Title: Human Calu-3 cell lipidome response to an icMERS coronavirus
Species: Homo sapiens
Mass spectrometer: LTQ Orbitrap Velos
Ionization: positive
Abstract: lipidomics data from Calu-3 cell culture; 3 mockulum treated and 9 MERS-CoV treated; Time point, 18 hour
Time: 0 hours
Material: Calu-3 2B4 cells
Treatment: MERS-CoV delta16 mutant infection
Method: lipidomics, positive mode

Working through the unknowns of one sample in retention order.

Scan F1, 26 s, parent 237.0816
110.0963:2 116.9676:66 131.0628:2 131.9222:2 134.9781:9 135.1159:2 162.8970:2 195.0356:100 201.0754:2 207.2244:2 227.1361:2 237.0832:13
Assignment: Reads as calcium adduct ion (CaC8H21O3S+).

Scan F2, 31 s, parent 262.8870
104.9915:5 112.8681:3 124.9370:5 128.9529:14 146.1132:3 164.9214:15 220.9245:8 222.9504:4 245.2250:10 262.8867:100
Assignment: Likely inorganic or metal-containing ion.

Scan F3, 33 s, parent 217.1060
93.0766:2 95.9603:2 111.0435:9[C6H7O2+] 155.0698:36[C8H11O3+] 173.0801:25[C8H13O4+] 199.0951:4[C10H15O4+] 217.1061:100[C10H17O5+ precursor]
Assignment: Tentative composition C10H17O5+. This spectrum alone may not be enough to confirm it.
Ranked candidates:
  7% bis(2-hydroxyethyl) hexanedioate, O=C(CCCCC(=O)OCCO)OCCO as [M+H-H2O]+
  7% Lactone G (AA-DEG), O=C1CCCCC(=O)OCCOCCO1 as [M+H]+
  5% 6-[2-(2-hydroxyethoxy)ethoxy]-6-oxohexanoic acid, O=C(O)CCCCC(=O)OCCOCCO as [M+H-H2O]+
  81% none of these

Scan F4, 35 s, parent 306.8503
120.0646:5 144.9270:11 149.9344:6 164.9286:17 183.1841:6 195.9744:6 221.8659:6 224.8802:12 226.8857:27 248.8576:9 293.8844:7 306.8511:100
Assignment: Likely inorganic or metal-containing ion.

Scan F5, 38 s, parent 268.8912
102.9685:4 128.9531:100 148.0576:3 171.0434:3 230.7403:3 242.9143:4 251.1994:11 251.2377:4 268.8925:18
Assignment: Likely inorganic or metal-containing ion.

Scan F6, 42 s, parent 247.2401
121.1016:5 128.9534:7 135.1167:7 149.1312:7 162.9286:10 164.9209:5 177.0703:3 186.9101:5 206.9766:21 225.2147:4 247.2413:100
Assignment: Composition C18H31+; not identified further. Another ion of the same compound would help confirm this.

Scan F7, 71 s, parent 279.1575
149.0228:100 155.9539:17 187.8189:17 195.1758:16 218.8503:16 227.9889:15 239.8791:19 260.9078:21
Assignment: Ion C16H23O4+, likely [M+H]+ of C16H22O4; structure open.

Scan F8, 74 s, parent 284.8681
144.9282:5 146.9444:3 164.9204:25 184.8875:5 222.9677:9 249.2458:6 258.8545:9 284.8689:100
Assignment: Likely inorganic or metal-containing ion.

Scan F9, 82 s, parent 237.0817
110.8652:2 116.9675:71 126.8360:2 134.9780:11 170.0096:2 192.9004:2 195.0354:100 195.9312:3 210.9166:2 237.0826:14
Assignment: Reads as calcium adduct ion (CaC8H21O3S+).

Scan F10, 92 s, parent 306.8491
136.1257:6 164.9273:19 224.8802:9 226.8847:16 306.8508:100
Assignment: Likely inorganic or metal-containing ion.

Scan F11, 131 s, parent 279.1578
149.0227:100[C8H5O3+] 190.1772:20
Assignment: Ion C16H23O4+, likely [M+H]+ of C16H22O4; structure open. Class: Benzene and substituted derivatives. A better scan would help confirm this.
Ranked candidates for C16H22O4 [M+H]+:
  28% Dibutyl phthalate, CCCCOC(=O)c1ccccc1C(=O)OCCCC
  4% Diisobutyl phthalate, CC(C)COC(=O)c1ccccc1C(=O)OCC(C)C
  3% Octyl hydrogen phthalate, CCCCCCCCOC(=O)c1ccccc1C(=O)O
  65% none of these

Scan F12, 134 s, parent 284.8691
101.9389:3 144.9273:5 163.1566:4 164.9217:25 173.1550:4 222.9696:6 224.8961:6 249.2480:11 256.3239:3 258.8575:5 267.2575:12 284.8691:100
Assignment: Likely inorganic or metal-containing ion.

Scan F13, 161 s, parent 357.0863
181.0730:22[C10H10N2Na+] 182.0241:66 198.0518:100[C10H9NNaO2+] 213.1380:2 239.0784:13[C12H12N2NaO2+] 251.1133:1 253.1301:9[C14H18N2NaO+] 261.0208:6[C13H9O4S+] 262.0239:14 263.0143:6 275.1005:1 285.1017:6[C14H18N2NaOS+] 313.0969:12[C15H18N2NaO2S+] 329.0916:4 357.0884:24[C16H18N2NaO4S+ precursor]
Assignment: [M+Na]+ of C16H18N2O4S; probably Penicillin G, CC1(C)SC2C(NC(=O)Cc3ccccc3)C(=O)N2C1C(=O)O or a near isomer. Class: Peptidomimetics.
Ranked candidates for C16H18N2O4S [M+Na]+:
  89% Penicillin G, CC1(C)SC2C(NC(=O)Cc3ccccc3)C(=O)N2C1C(=O)O
  11% none of these

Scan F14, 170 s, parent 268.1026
116.0429:1 126.0011:1 136.0613:100[C5H6N5+] 137.0647:97 144.9721:1 174.0570:1 206.9515:1 238.1275:1 242.1503:2 262.7669:1
Assignment: [M+H]+ of C10H13N5O4; a weak lead is Adenosine, Nc1ncnc2c1ncn2C1OC(CO)C(O)C1O or something close to it. Class: Purine nucleosides.
Ranked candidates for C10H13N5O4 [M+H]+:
  47% Adenosine, Nc1ncnc2c1ncn2C1OC(CO)C(O)C1O
  53% none of these

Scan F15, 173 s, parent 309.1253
91.0536:2 100.0387:3 104.0524:1 128.0524:22[C6H10NS+] 136.0753:11[C8H10NO+] 146.0629:4[C6H12NOS+] 164.0523:2 174.0577:100[C7H12NO2S+] 177.1016:16[C10H13N2O+] 178.0857:1 189.0686:5[C7H13N2O2S+] 190.0725:5 191.0641:6[C10H11N2S+] 191.0844:2 192.0471:1 263.1202:23[C14H19N2OS+] 292.0989:2 309.1259:69[C15H21N2O3S+ precursor]
Assignment: Likely benzylpenilloic acid, CC1(C)SC(CNC(=O)Cc2ccccc2)NC1C(=O)O (C15H20N2O3S, [M+H]+). Class: Carboxylic acids and derivatives.
Ranked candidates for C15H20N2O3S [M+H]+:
  78% benzylpenilloic acid, CC1(C)SC(CNC(=O)Cc2ccccc2)NC1C(=O)O
  22% none of these

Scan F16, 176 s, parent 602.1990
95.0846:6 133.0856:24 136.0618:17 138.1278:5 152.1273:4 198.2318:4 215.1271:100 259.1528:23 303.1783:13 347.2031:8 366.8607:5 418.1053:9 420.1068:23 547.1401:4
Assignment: By mass alone: 138.1278 C9H16N+, 133.0856 C6H13O3+, 95.0846 C7H11+. No formula scored well. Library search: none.

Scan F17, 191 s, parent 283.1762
133.0856:100[C6H13O3+] 151.0960:3 177.1117:22[C8H17O4+] 195.1223:6[C8H19O5+] 209.0780:3 239.1483:7[C10H23O6+] 248.2450:2 266.2550:2 283.1722:18[C12H27O7+ precursor]
Assignment: [M+H]+ of C12H26O7; a weak lead is Hexaethylene glycol, OCCOCCOCCOCCOCCOCCO or something close to it.
Ranked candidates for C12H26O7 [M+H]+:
  43% Hexaethylene glycol, OCCOCCOCCOCCOCCOCCO
  57% none of these

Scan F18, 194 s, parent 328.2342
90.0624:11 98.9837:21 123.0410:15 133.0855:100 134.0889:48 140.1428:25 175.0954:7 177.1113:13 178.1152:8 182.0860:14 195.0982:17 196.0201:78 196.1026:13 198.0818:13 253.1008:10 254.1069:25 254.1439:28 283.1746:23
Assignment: By mass alone: 140.1428 C9H18N+. No formula scored well. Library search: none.

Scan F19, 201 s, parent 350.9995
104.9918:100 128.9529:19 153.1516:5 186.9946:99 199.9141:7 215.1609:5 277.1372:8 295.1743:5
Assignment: Reads as salt cluster ion (C8H12O8Na5+).

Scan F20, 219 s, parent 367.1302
90.0541:6[C3H8NO2+] 91.0537:7[C7H7+ benzyl/tropylium] 114.0365:11[C5H8NS+] 116.0702:7[C5H10NO2+] 160.0420:100[C6H10NO2S+] 172.0422:4[C7H10NO2S+] 176.0702:6[C10H10NO2+] 189.0704:2 200.0372:7[C8H10NO3S+] 202.0316:5[C11H8NOS+] 203.0814:6[C11H11N2O2+] 208.0963:2 217.0634:59 220.0419:24[C11H10NO2S+] 232.0625:3 234.0571:7[C12H12NO2S+] 317.0932:5[C16H17N2O3S+] 335.1049:12[C16H19N2O4S+]
Assignment: Likely COC(=O)C(NC(=O)Cc1ccccc1)C1NC(C(=O)O)C(C)(C)S1 (C17H22N2O5S, [M+H]+). Class: Carboxylic acids and derivatives.
Ranked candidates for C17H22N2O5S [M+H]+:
  72% COC(=O)C(NC(=O)Cc1ccccc1)C1NC(C(=O)O)C(C)(C)S1
  28% none of these

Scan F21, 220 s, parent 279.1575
133.9589:20 140.0238:17 149.0227:100[C8H5O3+] 219.1543:18 248.9742:25
Assignment: Ion C16H23O4+, likely [M+H]+ of C16H22O4; structure open. Class: Benzene and substituted derivatives.
Ranked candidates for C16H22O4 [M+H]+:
  27% Dibutyl phthalate, CCCCOC(=O)c1ccccc1C(=O)OCCCC
  5% Diisobutyl phthalate, CC(C)COC(=O)c1ccccc1C(=O)OCC(C)C
  4% Octyl hydrogen phthalate, CCCCCCCCOC(=O)c1ccccc1C(=O)O
  64% none of these

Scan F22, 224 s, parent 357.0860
181.0732:21[C10H10N2Na+] 182.0242:66[C6H9NNaO2S+] 195.0893:1 198.0519:100[C10H9NNaO2+] 213.1378:3 239.0785:13[C12H12N2NaO2+] 251.1145:1 253.1302:6[C14H18N2NaO+] 261.0210:2 262.0242:6 263.0148:4 285.1023:5[C14H18N2NaOS+] 313.0970:12[C15H18N2NaO2S+] 329.0918:3 357.0879:21[C16H18N2NaO4S+ precursor]
Assignment: [M+Na]+ of C16H18N2O4S; probably Penicillin G, CC1(C)SC2C(NC(=O)Cc3ccccc3)C(=O)N2C1C(=O)O or a near isomer.
Ranked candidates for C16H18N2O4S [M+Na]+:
  89% Penicillin G, CC1(C)SC2C(NC(=O)Cc3ccccc3)C(=O)N2C1C(=O)O
  11% none of these

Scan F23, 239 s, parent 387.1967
123.0411:9[C5H8NaO2+] 125.0205:2[C4H6NaO3+] 137.0569:6[C6H10NaO2+] 138.0648:4 139.0721:2[C6H12NaO2+] 152.0803:1 179.1028:2[C9H16NaO2+] 181.0829:24[C8H14NaO3+] 183.0620:25[C7H12NaO4+] 195.0983:30[C9H16NaO3+] 197.0775:5[C8H14NaO4+] 239.1244:6[C11H20NaO4+] 253.1404:7[C12H22NaO4+] 255.1193:39[C11H20NaO5+] 255.1563:3[C12H24NaO4+] 313.1609:23[C14H26NaO6+] 327.2133:2 387.1977:100[C17H32NaO8+ precursor]
Assignment: Ion C17H32NaO8+, likely [M+Na]+ of C17H32O8; structure open.

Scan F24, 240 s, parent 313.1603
95.0461:1 123.0412:7[C5H8NaO2+] 131.0696:1 133.0855:3[C6H13O3+] 137.0570:2 138.0647:7 175.0961:2 181.0829:63[C8H14NaO3+] 183.0621:23[C7H12NaO4+] 195.0985:10[C9H16NaO3+] 237.1086:1 239.1246:2 255.1195:10[C11H20NaO5+] 271.1655:1 281.1351:1 283.1144:2 295.1517:1 313.1611:100[C14H26NaO6+ precursor]
Assignment: Ion C14H26NaO6+, likely [M+Na]+ of C14H26O6; structure open.

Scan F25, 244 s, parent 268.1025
98.0959:10[C6H12N+] 136.0614:100[C5H6N5+] 156.1379:52 210.0903:2 268.1053:10[C10H14N5O4+ precursor]
Assignment: [M+H]+ of C10H13N5O4; a weak lead is Adenosine, Nc1ncnc2c1ncn2C1OC(CO)C(O)C1O or something close to it. Class: Purine nucleosides.
Ranked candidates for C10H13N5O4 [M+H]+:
  49% Adenosine, Nc1ncnc2c1ncn2C1OC(CO)C(O)C1O
  51% none of these
